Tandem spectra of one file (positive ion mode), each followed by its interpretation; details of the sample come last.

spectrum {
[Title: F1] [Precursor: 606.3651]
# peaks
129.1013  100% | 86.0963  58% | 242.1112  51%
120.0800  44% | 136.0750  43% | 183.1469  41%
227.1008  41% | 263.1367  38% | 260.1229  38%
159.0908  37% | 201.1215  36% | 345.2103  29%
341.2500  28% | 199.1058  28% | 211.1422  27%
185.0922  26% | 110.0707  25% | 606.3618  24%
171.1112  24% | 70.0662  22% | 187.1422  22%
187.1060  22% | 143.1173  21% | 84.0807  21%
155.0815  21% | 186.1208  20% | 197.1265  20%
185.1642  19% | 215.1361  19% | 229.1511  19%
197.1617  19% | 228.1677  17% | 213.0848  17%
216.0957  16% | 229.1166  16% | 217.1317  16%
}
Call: Small ions: 159.0908 C10H11N2+, 110.0707 C5H8N3+, 86.0963 C5H12N+, 84.0807 C5H10N+. Often a marker: 159.0908 (tryptophan immonium), 110.0707 (histidine immonium), 86.0963 (leucine or isoleucine immonium); isomers are possible. RT 4.0 min.

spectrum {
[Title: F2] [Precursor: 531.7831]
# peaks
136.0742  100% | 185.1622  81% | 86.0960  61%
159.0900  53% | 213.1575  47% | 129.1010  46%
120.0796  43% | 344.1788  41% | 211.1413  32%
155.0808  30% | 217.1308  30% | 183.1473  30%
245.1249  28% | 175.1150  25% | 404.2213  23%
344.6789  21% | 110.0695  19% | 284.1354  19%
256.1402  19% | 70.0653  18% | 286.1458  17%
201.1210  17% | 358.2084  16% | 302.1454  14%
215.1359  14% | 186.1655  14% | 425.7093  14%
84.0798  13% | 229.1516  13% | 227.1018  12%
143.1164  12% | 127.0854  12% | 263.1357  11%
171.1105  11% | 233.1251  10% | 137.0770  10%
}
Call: Small ions: 86.0960 C5H12N+, 84.0798 C5H10N+, 70.0653 C4H8N+. Often a marker: 86.0960 (leucine or isoleucine immonium), 70.0653 (proline immonium); isomers are possible. RT 4.1 min.

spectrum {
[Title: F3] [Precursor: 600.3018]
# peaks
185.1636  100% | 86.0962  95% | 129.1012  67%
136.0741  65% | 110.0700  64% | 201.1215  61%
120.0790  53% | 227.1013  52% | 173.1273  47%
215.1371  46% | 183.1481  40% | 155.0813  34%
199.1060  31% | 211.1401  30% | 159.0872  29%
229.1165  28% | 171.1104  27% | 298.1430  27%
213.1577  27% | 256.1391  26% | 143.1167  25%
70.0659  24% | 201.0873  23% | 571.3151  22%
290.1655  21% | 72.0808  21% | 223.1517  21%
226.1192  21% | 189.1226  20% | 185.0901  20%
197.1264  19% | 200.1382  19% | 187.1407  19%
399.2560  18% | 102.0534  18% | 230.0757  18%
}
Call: Small ions: 155.0813 C7H11N2O2+, 86.0962 C5H12N+, 72.0808 C4H10N+. Often a marker: 86.0962 (leucine or isoleucine immonium); isomers are possible. RT 4.0 min.

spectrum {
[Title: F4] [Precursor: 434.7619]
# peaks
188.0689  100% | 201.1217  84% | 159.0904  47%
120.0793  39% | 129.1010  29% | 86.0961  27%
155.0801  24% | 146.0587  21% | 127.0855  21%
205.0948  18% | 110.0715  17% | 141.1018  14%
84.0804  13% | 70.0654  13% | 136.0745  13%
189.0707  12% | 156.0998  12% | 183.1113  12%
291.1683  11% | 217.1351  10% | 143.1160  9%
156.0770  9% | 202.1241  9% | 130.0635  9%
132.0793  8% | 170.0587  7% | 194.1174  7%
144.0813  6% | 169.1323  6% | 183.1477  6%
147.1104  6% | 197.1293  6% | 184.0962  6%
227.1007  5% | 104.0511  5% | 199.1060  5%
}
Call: Small ions: 159.0904 C10H11N2+, 141.1018 C7H13N2O+, 86.0961 C5H12N+, 84.0804 C5H10N+, 70.0654 C4H8N+. Often a marker: 159.0904 (tryptophan immonium), 86.0961 (leucine or isoleucine immonium); isomers are possible. RT 3.9 min.

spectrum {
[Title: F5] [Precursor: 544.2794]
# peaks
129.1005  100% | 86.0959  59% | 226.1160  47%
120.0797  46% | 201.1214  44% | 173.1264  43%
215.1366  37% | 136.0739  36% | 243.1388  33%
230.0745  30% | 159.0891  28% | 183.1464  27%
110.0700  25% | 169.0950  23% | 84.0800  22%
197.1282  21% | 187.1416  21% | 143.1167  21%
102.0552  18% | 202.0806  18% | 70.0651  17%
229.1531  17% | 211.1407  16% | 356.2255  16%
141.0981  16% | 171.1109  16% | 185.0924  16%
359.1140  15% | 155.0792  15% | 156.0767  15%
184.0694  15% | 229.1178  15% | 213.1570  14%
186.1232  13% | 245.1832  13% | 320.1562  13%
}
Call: Small ions: 102.0552 C4H8NO2+, 86.0959 C5H12N+, 84.0800 C5H10N+, 70.0651 C4H8N+. Often a marker: 86.0959 (leucine or isoleucine immonium), 84.0800 (lysine or pipecolate immonium), 70.0651 (proline immonium); isomers are possible. RT 4.1 min.

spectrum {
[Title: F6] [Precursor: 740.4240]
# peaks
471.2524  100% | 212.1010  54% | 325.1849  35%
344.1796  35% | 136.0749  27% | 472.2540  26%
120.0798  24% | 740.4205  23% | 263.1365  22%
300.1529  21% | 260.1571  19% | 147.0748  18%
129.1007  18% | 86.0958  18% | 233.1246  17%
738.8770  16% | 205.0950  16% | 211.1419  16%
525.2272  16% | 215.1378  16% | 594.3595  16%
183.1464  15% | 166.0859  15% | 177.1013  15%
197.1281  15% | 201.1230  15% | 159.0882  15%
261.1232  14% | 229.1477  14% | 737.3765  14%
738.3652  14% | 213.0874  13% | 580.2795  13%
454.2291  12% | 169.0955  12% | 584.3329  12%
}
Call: Small ions: 86.0958 C5H12N+. Often a marker: 86.0958 (leucine or isoleucine immonium); isomers are possible. RT 3.9 min.

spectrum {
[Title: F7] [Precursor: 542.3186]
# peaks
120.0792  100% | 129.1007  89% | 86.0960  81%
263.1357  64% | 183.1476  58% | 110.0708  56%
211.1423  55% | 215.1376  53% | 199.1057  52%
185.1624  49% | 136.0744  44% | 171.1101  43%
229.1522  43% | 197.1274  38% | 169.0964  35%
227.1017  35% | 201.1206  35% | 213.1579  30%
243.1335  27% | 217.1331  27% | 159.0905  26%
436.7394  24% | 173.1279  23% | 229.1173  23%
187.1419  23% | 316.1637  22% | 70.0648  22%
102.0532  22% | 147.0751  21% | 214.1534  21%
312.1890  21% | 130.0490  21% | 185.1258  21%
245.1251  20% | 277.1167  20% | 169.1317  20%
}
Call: Small ions: 159.0905 C10H11N2+, 130.0490 C5H8NO3+, 110.0708 C5H8N3+, 86.0960 C5H12N+, 70.0648 C4H8N+. Often a marker: 159.0905 (tryptophan immonium), 110.0708 (histidine immonium), 86.0960 (leucine or isoleucine immonium); isomers are possible. RT 4.0 min.

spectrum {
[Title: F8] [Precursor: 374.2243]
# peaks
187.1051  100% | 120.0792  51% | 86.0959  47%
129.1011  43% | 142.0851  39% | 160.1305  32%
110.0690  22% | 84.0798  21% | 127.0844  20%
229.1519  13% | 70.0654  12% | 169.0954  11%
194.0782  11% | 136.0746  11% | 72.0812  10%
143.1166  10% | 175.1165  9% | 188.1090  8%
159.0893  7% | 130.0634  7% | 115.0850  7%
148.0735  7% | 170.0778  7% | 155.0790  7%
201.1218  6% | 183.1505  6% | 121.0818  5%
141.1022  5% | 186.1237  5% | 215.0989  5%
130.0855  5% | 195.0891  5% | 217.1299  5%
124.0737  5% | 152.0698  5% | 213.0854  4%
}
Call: Small ions: 141.1022 C7H13N2O+, 86.0959 C5H12N+, 84.0798 C5H10N+, 72.0812 C4H10N+, 70.0654 C4H8N+. Often a marker: 86.0959 (leucine or isoleucine immonium), 84.0798 (lysine or pipecolate immonium); isomers are possible. RT 4.1 min.

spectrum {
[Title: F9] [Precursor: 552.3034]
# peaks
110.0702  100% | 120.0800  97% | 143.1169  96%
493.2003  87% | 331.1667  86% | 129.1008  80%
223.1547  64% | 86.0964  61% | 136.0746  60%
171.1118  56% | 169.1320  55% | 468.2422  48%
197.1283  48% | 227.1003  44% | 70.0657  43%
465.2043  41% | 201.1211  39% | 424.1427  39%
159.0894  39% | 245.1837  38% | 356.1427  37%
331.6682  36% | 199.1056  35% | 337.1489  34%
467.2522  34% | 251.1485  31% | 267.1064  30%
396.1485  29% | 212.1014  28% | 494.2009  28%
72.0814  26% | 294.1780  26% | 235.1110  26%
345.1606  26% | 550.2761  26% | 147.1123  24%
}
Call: Small ions: 147.1123 C6H15N2O2+, 110.0702 C5H8N3+, 86.0964 C5H12N+, 70.0657 C4H8N+. Often a marker: 110.0702 (histidine immonium), 86.0964 (leucine or isoleucine immonium), 70.0657 (proline immonium); isomers are possible. RT 3.9 min.

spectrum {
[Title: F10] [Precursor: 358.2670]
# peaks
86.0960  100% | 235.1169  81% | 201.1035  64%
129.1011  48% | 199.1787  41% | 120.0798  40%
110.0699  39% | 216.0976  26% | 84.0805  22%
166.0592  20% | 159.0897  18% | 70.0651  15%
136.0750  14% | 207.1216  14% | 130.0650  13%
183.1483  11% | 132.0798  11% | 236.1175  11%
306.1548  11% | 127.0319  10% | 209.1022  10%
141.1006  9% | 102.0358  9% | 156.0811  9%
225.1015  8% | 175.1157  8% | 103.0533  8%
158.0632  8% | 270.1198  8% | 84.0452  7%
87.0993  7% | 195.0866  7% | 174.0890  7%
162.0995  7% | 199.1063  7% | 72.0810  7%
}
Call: Small ions: 156.0811 C11H10N+, 132.0798 C9H10N+, 130.0650 C9H8N+, 103.0533 C8H7+, 86.0960 C5H12N+, 84.0805 C5H10N+, 72.0810 C4H10N+, 70.0651 C4H8N+. Often a marker: 86.0960 (leucine or isoleucine immonium), 84.0805 (lysine or pipecolate immonium), 70.0651 (proline immonium); isomers are possible. RT 4.0 min.

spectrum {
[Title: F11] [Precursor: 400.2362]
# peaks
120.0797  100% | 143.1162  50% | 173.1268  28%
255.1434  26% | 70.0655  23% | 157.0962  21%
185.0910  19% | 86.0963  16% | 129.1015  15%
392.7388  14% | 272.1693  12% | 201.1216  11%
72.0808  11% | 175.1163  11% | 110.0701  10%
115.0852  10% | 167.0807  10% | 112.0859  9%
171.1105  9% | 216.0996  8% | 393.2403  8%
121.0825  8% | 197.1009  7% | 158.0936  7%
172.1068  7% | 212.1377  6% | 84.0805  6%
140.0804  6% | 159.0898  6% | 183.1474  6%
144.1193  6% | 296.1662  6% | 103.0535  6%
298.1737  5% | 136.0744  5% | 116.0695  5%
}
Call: Small ions: 172.1068 C7H14N3O2+, 112.0859 C5H10N3+, 103.0535 C8H7+, 86.0963 C5H12N+, 84.0805 C5H10N+, 72.0808 C4H10N+, 70.0655 C4H8N+. Often a marker: 86.0963 (leucine or isoleucine immonium), 70.0655 (proline immonium); isomers are possible. RT 4.2 min.

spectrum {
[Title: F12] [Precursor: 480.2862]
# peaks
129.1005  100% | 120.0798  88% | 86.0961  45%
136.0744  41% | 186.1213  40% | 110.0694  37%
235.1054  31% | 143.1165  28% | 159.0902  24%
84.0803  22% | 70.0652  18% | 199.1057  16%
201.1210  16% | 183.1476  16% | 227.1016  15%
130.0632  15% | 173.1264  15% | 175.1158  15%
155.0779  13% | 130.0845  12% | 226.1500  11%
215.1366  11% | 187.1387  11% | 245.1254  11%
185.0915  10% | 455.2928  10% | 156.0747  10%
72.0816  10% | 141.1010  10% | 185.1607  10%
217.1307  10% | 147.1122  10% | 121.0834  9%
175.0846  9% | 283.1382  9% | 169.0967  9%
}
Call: Small ions: 169.0967 C8H13N2O2+, 147.1122 C6H15N2O2+, 86.0961 C5H12N+, 84.0803 C5H10N+, 70.0652 C4H8N+. Often a marker: 86.0961 (leucine or isoleucine immonium), 84.0803 (lysine or pipecolate immonium), 70.0652 (proline immonium); isomers are possible. RT 4.1 min.

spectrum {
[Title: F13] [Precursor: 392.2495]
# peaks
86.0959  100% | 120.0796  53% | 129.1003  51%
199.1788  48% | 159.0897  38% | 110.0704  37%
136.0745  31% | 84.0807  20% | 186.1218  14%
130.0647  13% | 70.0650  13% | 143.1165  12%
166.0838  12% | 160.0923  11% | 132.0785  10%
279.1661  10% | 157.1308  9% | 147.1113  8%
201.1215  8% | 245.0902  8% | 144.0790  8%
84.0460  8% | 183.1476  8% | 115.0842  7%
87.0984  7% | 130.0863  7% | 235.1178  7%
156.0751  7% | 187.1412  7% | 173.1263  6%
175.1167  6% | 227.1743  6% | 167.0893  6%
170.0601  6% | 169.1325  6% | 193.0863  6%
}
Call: Small ions: 130.0863 C6H12NO2+, 130.0647 C9H8N+, 110.0704 C5H8N3+, 86.0959 C5H12N+, 84.0807 C5H10N+, 70.0650 C4H8N+. Often a marker: 110.0704 (histidine immonium), 86.0959 (leucine or isoleucine immonium), 84.0807 (lysine or pipecolate immonium); isomers are possible. Candidate ion formulas, none certain: C16H34N5O6+ (score 0.08, explains 80%). RT 4.0 min.

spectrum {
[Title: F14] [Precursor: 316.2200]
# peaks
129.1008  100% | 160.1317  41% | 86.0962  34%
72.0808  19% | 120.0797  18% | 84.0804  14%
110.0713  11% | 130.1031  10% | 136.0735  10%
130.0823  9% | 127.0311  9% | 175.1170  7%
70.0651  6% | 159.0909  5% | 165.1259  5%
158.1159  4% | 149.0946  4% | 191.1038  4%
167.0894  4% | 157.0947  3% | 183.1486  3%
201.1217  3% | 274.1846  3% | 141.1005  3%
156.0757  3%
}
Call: Small ions: 86.0962 C5H12N+, 84.0804 C5H10N+, 72.0808 C4H10N+, 70.0651 C4H8N+. Often a marker: 86.0962 (leucine or isoleucine immonium); isomers are possible. RT 4.1 min.

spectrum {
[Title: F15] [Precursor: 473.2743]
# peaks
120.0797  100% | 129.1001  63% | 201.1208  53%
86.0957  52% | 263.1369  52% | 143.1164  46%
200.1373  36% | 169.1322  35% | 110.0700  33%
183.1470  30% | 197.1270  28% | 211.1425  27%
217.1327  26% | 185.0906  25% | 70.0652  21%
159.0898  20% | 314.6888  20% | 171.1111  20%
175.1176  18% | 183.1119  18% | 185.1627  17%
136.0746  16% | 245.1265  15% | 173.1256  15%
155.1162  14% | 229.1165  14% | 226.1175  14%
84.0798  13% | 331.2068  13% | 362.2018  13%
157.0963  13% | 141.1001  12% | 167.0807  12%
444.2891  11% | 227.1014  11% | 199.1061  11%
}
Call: Small ions: 86.0957 C5H12N+, 84.0798 C5H10N+, 70.0652 C4H8N+. Often a marker: 86.0957 (leucine or isoleucine immonium), 70.0652 (proline immonium); isomers are possible. RT 4.2 min.

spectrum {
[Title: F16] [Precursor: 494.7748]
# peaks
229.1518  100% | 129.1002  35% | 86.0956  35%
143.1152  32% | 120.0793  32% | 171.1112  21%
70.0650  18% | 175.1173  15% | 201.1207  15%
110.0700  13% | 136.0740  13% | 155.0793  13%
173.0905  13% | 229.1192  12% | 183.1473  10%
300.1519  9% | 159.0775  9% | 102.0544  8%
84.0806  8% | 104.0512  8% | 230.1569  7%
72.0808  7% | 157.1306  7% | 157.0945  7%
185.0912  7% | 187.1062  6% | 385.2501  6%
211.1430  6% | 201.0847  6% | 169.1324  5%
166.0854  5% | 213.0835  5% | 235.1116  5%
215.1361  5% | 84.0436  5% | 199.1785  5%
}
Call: Small ions: 102.0544 C4H8NO2+, 86.0956 C5H12N+, 84.0806 C5H10N+, 72.0808 C4H10N+, 70.0650 C4H8N+. Often a marker: 86.0956 (leucine or isoleucine immonium), 70.0650 (proline immonium); isomers are possible. RT 4.1 min.

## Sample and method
Source given for the study: food metagenome
Instrument: maXis
Study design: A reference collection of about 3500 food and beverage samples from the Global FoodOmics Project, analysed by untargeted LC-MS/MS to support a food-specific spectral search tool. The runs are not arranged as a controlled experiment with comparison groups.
This injection: material: food and beverage; method: C18 RP-UHPLC, Bruker maXis Impact Q-TOF, positive mode LC-MS/MS; extract: ethanol
Project: Global Foodomics dataset 3500
